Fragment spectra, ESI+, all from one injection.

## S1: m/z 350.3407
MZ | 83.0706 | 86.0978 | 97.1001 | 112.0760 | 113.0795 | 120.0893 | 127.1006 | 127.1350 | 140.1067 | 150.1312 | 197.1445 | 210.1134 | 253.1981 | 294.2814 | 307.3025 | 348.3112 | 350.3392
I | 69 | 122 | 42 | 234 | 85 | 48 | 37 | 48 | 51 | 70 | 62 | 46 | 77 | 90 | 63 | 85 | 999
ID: Fragments with one fitting formula: 112.0760 C6H10NO+, 97.1001 C7H13+. RT = 445 s

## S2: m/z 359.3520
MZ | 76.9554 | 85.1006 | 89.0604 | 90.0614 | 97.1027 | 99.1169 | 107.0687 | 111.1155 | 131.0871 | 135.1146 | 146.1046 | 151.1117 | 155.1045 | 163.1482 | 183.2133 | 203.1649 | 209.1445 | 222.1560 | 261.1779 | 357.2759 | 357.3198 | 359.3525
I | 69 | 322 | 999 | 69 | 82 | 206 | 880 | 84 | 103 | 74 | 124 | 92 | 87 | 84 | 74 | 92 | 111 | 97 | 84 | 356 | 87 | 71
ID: Tentative composition C22H47O3+. This scan alone may not settle the call. RT = 446 s

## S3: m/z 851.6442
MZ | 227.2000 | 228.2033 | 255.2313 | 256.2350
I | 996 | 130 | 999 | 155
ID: Tentative composition C46H91O13+. This ion alone may not settle the call. Confidence 0.54. RT = 453 s.
Annotated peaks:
  m/z 227.2000 C14H27O2+
  m/z 255.2313 C16H31O2+

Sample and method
Organism: Homo sapiens
Instrument: maXis
This injection: method: maXis QTOF LC-MS
Project: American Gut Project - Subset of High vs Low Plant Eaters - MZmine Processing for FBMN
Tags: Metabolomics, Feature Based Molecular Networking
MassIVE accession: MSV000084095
